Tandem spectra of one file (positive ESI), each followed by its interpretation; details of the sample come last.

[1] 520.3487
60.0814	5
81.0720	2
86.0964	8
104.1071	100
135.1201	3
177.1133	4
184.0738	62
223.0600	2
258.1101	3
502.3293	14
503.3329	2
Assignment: By mass alone: 104.1071 C5H14NO+, 86.0964 C5H12N+. Possible markers: 104.1071 (choline). Retention time: 3.4 min.

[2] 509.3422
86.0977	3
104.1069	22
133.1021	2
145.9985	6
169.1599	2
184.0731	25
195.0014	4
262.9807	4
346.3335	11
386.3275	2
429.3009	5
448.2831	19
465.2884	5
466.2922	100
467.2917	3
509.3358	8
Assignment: By mass alone: 104.1069 C5H14NO+. Possible markers: 104.1069 (choline). Formula candidates: C31H45N2O4+ (74% of fragment height). Retention time: 3.8 min.

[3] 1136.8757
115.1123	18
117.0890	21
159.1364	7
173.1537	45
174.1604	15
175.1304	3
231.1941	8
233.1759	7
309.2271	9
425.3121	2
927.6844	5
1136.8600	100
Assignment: By mass alone: 174.1604 C8H20N3O+, 115.1123 C7H15O+. Retention time: 3.9 min.

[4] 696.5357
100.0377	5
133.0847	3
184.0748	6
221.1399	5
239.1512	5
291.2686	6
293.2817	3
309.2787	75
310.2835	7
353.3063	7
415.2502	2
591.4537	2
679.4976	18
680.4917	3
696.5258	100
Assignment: Fragments: 679.4976 C36H71O11+, 353.3063 C22H41O3+, 309.2787 C20H37O2+, 293.2817 C20H37O+, 291.2686 C20H35O+, 184.0748 C12H10NO+. [M+NH4]+ of C36H70O11; a weak lead is CCCCCCCCC=CCCCCCCCC(=O)OCCOCCOCCOCCOCCOCCOCCOCCOCCO or something close to it. (p = 0.56). Retention time: 4.1 min.
Structure candidates for C36H70O11 [M+NH4]+, most likely first: CCCCCCCCC=CCCCCCCCC(=O)OCCOCCOCCOCCOCCOCCOCCOCCOCCO: 56%; none of these: 44%

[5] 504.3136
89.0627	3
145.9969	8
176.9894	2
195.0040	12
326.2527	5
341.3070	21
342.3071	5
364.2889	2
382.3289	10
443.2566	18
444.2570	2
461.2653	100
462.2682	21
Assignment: A weak lead: LPE 18:0, C23H48NO7P, [M+Na]+. (p = 0.64). Retention time: 4.2 min.

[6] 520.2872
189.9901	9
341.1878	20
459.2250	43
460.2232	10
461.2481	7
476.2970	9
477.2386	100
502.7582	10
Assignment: Formula candidates: C23H48KNO7P+ (84% of fragment height). Retention time: 4.2 min.

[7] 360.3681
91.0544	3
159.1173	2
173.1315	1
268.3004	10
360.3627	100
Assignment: Likely Cetalkonium, CCCCCCCCCCCCCCCC[N+](C)(C)Cc1ccccc1 or a close isomer (C25H46N, [M]+). Class: Benzene and substituted derivatives. A better scan would help confirm this. (p = 0.87). Retention time: 4.8 min.
Structure candidates for C25H46N [M]+, most likely first: Cetalkonium, CCCCCCCCCCCCCCCC[N+](C)(C)Cc1ccccc1: 87%; none of these: 13%

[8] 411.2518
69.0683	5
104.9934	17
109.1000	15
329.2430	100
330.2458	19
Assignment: Formula candidates: C21H35N2O6+ (73% of fragment height). Retention time: 5.2 min.

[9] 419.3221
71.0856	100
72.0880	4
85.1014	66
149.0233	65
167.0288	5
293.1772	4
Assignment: By mass alone: 85.1014 C6H13+, 71.0856 C5H11+. Formula candidates: C23H47O4S+ (87% of fragment height). Retention time: 5.2 min.

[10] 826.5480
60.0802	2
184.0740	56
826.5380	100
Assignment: Likely the lipid PC 40:10 (C48H76NO8P, [M+H]+). (p = 0.78). Retention time: 5.4 min.

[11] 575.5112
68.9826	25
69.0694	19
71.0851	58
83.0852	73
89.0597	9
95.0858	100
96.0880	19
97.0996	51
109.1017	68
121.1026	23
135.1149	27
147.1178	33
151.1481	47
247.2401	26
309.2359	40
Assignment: By mass alone: 109.1017 C8H13+, 95.0858 C7H11+, 83.0852 C6H11+. Formula candidates: C37H67O4+ (64% of fragment height). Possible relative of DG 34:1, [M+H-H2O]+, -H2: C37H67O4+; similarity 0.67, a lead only. Retention time: 5.6 min.

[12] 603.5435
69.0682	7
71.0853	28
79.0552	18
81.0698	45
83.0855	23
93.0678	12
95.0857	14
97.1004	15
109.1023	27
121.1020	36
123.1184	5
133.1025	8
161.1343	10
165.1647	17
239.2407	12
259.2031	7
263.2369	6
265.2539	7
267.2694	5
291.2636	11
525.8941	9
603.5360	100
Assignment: Ion formula probably C39H71O4+. A better scan would help confirm this. (p = 0.66). Retention time: 5.8 min.

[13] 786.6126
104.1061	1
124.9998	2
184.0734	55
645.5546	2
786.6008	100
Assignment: Ion formula probably C44H85NO8P+. A better scan would help confirm this. (p = 0.81). Retention time: 6.7 min.

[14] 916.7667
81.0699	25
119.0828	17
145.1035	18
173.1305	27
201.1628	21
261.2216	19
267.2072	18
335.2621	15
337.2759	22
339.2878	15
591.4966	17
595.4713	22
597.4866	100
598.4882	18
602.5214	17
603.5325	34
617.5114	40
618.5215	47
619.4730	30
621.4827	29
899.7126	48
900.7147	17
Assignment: By mass alone: 81.0699 C6H9+. Retention time: 7.4 min.

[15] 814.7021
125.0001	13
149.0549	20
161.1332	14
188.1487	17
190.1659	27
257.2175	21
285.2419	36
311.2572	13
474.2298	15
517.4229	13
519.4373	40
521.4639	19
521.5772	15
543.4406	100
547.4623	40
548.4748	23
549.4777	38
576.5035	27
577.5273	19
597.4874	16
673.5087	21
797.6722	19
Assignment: Ion formula probably C51H92NO6+. Class: Glycerolipids. (p = 0.76). Retention time: 7.5 min.

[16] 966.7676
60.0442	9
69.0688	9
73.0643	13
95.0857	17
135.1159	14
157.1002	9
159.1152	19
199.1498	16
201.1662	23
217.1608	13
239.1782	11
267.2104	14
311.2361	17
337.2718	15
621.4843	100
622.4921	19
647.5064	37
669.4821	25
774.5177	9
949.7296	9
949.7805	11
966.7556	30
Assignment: Ion formula probably C63H100NO6+. Class: Glycerolipids. (p = 0.76). Retention time: 7.5 min.

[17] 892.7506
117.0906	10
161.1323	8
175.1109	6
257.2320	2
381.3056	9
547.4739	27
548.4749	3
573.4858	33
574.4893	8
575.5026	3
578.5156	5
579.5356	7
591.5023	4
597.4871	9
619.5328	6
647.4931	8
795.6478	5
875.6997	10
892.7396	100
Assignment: Ion formula probably C57H98NO6+. Class: Glycerolipids. A better scan would help confirm this. (p = 0.77). Retention time: 7.6 min.

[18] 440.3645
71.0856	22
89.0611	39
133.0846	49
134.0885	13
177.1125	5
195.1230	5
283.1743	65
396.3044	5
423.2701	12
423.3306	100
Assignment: [M+NH4]+ of C22H46O7; a weak lead is CCCCCCCCCCOCCOCCOCCOCCOCCOCCO or something close to it. Class: Organooxygen compounds. (p = 0.50). Retention time: 8.1 min.
Structure candidates for C22H46O7 [M+NH4]+, most likely first: CCCCCCCCCCOCCOCCOCCOCCOCCOCCO: 24%; CCCCCCCCC(C)OCCOCCOCCOCCOCCOCCO (in silico): 5%; CCCCCC(CCC)COCCOCCOCCOCCOCCOCCO: 5%; none of these: 66%

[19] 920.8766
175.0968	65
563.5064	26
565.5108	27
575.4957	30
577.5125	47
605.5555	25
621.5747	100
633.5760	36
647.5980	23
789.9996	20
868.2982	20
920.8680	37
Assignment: Ion formula probably C58H114NO6+. A better scan would help confirm this. Retention time: 8.2 min.

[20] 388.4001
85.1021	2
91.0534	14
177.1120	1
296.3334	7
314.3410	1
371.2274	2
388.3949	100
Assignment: By mass alone: 91.0534 C7H7+, 85.1021 C6H13+. Possible markers: 91.0534 (benzyl or tropylium). Retention time: 9.3 min.

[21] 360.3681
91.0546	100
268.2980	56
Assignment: Assigned ions: 268.2980 C18H38N+, 91.0546 C7H7+. Cetalkonium, CCCCCCCCCCCCCCCC[N+](C)(C)Cc1ccccc1 or a close isomer (C25H46N, [M]+). Class: Benzene and substituted derivatives. (p = 0.95). Retention time: 10.8 min.
Structure candidates for C25H46N [M]+, most likely first: Cetalkonium, CCCCCCCCCCCCCCCC[N+](C)(C)Cc1ccccc1: 47%; none of these: 53%

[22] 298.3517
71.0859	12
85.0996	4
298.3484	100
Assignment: Composition C20H44N+; not identified further. Class: Organonitrogen compounds. (p = 1.00). Retention time: 11.9 min.

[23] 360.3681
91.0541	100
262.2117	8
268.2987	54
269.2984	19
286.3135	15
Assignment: Likely Cetalkonium, CCCCCCCCCCCCCCCC[N+](C)(C)Cc1ccccc1 or a close isomer (C25H46N, [M]+). Class: Benzene and substituted derivatives. A better scan would help confirm this. (p = 0.89). Retention time: 12.2 min.
Structure candidates for C25H46N [M]+, most likely first: Cetalkonium, CCCCCCCCCCCCCCCC[N+](C)(C)Cc1ccccc1: 89%; none of these: 11%

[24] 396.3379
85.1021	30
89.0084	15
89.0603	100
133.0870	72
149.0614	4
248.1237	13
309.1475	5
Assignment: By mass alone: 89.0603 C4H9O2+, 85.1021 C6H13+. Possible markers: 89.0603 (polyethylene glycol unit). Retention time: 12.8 min.

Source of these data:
Mass spectrometer: 6560 Q-TOF LC/MS
Study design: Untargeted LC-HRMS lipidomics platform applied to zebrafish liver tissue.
Run details: run type: pooled QC
Data set: Lipidomics of zebrafish liver tissues
Repository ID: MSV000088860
